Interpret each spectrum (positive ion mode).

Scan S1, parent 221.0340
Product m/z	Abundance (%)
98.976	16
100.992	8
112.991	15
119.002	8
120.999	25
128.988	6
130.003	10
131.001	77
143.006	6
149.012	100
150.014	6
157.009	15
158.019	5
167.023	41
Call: Probably not a sample metabolite as such: calcium adduct ion, CaC6H13O6+. (p = 0.74). Retention time: 12.3 min.

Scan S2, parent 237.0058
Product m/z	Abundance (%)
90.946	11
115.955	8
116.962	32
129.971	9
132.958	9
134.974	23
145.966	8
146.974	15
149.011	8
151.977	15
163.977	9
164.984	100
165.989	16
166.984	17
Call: Reads as inorganic or metal-containing ion. (p = 0.80). Retention time: 12.4 min.

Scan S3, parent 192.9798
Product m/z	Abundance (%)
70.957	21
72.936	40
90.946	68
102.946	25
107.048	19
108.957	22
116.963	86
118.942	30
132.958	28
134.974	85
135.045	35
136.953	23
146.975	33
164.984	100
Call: Reads as inorganic or metal-containing ion. (p = 0.80). Retention time: 12.4 min.

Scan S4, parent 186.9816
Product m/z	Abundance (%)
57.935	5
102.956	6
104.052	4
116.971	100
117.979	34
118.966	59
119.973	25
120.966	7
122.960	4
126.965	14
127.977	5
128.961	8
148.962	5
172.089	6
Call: Reads as inorganic or metal-containing ion. (p = 0.80). Retention time: 11.4 min.

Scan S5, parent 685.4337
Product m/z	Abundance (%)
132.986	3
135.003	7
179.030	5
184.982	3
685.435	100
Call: Best ion formula, uncertain: C42H63NaO4P+. Another ion of the same compound would help confirm this. Retention time: 11.3 min.

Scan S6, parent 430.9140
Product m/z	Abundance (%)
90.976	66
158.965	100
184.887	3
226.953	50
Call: Reads as inorganic or metal-containing ion. (p = 0.80). Retention time: 12.1 min.

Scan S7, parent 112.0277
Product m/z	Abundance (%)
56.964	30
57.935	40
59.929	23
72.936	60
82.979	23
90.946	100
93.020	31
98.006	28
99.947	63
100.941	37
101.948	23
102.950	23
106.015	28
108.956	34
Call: Reads as inorganic or metal-containing ion. A better scan would help confirm this. (p = 0.77). Retention time: 12.3 min.

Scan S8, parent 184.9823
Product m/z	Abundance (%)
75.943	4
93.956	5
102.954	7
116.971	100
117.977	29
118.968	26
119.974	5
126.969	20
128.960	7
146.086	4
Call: Reads as inorganic or metal-containing ion. (p = 0.80). Retention time: 11.8 min.

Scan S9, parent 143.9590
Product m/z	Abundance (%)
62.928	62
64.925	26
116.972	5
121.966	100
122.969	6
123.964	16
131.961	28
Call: Reads as inorganic or metal-containing ion. (p = 0.80). Retention time: 11.7 min.

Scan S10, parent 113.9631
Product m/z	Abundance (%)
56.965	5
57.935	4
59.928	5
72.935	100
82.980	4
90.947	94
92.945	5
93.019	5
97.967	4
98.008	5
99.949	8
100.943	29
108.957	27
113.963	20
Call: Reads as inorganic or metal-containing ion. (p = 0.80). Retention time: 12.4 min.

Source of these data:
Source given for the study: food metagenome
Mass spectrometer: maXis
Preparation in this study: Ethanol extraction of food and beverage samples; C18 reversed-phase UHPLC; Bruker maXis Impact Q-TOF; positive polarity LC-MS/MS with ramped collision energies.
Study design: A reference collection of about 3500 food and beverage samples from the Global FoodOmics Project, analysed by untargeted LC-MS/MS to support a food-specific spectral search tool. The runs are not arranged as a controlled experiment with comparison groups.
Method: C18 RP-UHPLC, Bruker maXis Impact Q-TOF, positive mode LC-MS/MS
Material: food and beverage
Extract: ethanol
Title: Global Foodomics dataset 3500
